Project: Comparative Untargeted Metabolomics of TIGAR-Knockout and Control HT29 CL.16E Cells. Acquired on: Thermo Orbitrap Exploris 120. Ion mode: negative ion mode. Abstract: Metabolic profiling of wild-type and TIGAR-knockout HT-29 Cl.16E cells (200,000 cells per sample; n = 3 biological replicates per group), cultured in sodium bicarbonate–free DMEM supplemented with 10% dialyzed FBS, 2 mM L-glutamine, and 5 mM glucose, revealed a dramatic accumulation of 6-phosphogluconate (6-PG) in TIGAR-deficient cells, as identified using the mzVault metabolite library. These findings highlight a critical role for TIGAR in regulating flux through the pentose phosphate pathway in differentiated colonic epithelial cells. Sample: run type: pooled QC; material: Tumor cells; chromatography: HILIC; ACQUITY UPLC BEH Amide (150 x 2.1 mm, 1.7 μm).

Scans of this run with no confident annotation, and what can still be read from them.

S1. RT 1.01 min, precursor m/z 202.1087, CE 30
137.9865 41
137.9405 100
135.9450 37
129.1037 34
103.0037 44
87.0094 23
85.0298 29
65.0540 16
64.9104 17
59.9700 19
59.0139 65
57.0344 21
Tentative composition C9H16NO4-. This spectrum alone may not be enough to confirm it.

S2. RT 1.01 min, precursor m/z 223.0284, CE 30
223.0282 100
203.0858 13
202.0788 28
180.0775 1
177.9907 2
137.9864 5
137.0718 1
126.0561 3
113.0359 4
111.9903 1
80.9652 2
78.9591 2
Formula: undetermined. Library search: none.

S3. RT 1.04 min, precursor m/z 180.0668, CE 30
180.0667 16 C9H10NO3- precursor
152.0357 3
138.0312 4
138.0189 4
137.0607 100 C8H9O2- loss of HNCO
137.0369 13
137.0105 12
136.0404 6 C7H6NO2- loss of C2H4O
136.0265 7
135.0449 14 C8H7O2- loss of CH3NO
122.9963 8
116.0716 4
115.0037 68
113.0356 7
111.0310 6
110.0354 5
110.0249 5 C5H4NO2- loss of C4H6O
107.0502 8 C7H7O- loss of C2H3NO2
94.0046 5
93.0206 5
91.0554 6 C7H7- loss of C2H3NO3
82.0297 3
80.9653 13
79.9572 12
71.0137 13 C3H3O2-
66.0097 6
65.9985 3
41.9985 9 CNO-
Tentative composition C9H10NO3-. Confidence 0.79.

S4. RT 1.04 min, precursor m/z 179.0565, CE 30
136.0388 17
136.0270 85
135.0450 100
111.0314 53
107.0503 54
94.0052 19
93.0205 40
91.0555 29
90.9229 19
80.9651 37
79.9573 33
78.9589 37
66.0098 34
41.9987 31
Formula: undetermined. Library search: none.

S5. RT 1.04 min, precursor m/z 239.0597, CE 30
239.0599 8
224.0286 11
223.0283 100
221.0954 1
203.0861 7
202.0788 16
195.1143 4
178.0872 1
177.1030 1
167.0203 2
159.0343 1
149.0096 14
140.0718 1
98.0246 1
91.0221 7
Tentative formulas, best first: C8H15O6S- 0.61. If C8H15O6S-: assigned ions: 223.0283 C7H11O6S-, 149.0096 C4H5O6-, 91.0221 C3H7OS-. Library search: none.

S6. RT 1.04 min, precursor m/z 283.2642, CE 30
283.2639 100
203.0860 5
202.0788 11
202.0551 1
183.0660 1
Tentative composition C18H35O2-.

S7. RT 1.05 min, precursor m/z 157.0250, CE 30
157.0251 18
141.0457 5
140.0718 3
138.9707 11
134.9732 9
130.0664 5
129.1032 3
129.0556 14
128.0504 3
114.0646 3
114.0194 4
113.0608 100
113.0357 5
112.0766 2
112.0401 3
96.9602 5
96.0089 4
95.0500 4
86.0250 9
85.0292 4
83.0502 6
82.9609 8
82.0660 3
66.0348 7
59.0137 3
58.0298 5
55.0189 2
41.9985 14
Ion C5H5N2O4-, likely [M-H]- of C5H6N2O4; structure open. The spectrum may be mixed.

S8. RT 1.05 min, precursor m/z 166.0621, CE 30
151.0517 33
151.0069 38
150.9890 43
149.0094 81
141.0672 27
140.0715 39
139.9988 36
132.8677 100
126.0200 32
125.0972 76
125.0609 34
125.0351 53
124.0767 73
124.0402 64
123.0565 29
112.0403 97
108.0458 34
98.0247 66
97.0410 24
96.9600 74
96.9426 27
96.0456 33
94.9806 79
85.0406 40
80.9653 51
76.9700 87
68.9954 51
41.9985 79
Ion formula C7H8N3O2-; adduct and structure open. This scan alone may not settle the call. Much of the strong signal is not assigned to this ion.

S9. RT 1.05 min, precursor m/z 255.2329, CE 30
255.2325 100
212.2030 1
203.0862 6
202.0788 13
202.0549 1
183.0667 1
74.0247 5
Ion C16H31O2-, likely [M-H]- of C16H32O2; structure open.

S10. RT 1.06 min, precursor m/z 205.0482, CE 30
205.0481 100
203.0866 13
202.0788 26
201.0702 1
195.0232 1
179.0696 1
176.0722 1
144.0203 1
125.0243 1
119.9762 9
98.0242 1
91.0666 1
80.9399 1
Ion formula C9H10NaO4-; adduct and structure open. Another ion of the same compound would help confirm this.

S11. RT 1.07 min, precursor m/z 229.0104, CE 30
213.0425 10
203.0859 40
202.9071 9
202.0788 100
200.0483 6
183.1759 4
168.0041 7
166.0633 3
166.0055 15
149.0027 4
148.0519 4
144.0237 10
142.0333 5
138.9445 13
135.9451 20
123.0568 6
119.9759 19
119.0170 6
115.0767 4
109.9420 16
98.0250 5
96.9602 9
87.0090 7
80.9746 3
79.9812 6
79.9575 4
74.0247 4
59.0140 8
By mass alone: 87.0090 C3H3O3-, 59.0140 C2H3O2-. Formula: undetermined. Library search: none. The spectrum may be mixed.

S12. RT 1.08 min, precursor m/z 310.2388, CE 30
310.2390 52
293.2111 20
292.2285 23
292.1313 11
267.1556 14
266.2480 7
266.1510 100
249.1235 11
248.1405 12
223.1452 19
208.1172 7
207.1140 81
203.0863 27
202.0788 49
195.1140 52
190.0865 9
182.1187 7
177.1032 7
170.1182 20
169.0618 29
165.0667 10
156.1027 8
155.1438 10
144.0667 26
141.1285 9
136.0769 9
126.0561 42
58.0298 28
Tentative composition C18H32NO3-. Much of the strong signal is not assigned to this ion. The spectrum may be mixed.

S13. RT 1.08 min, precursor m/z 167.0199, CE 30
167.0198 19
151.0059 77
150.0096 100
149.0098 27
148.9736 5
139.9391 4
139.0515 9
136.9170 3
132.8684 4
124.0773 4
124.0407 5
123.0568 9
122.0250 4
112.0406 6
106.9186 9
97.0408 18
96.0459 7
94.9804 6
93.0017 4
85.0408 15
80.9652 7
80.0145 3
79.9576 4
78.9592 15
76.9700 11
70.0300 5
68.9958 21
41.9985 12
By mass alone: 112.0406 C5H6NO2-, 96.0459 C5H6NO-. Formula: undetermined. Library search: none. The spectrum may be mixed.

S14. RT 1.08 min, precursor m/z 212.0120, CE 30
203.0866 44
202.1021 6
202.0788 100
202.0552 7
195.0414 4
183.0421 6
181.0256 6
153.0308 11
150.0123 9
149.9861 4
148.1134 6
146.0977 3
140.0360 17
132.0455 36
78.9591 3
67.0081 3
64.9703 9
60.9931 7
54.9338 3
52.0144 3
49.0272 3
Losses from the precursor: HPO3 to 132.0455. By mass alone: 153.0308 C6H5N2O3-. Formula: undetermined. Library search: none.

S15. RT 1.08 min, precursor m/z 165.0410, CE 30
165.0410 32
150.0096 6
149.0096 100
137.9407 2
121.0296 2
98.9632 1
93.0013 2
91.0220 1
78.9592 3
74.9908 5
Tentative formulas, best first: C6H13OS2- 0.36. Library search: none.

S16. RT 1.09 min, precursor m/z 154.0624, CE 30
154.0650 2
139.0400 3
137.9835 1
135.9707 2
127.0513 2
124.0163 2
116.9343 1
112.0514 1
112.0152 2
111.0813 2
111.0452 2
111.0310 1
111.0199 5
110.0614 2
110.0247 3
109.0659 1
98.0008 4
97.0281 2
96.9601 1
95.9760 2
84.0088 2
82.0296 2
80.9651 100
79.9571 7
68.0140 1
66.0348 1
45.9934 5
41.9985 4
Tentative composition C6H8N3O2-. This spectrum alone may not be enough to confirm it. Much of the strong signal is not assigned to this ion. The spectrum may be mixed.

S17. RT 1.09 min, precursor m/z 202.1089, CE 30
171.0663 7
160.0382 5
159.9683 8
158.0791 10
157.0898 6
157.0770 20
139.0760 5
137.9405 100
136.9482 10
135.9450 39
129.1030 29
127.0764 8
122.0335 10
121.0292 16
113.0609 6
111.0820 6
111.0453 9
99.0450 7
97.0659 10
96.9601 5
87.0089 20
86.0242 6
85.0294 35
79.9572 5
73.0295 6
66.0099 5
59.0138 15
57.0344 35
Tentative composition C9H16NO4-. This scan alone may not settle the call. The spectrum may be mixed.

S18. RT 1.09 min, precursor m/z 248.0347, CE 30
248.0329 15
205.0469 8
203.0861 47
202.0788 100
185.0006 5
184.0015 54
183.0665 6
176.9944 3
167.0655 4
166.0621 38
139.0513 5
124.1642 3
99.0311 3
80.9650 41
Ion C7H10N3O5S-, likely [M-H]- of C7H11N3O5S; structure open. The spectrum may be mixed.

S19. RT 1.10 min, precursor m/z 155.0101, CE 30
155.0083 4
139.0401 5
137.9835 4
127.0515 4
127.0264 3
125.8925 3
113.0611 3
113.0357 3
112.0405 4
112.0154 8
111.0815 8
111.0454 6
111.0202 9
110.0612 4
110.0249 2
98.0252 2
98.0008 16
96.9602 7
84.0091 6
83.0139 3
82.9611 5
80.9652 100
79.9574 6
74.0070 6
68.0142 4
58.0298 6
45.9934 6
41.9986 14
By mass alone: 111.0202 C4H3N2O2-, 84.0091 C3H2NO2-. Formula: undetermined. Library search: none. The spectrum may be mixed.
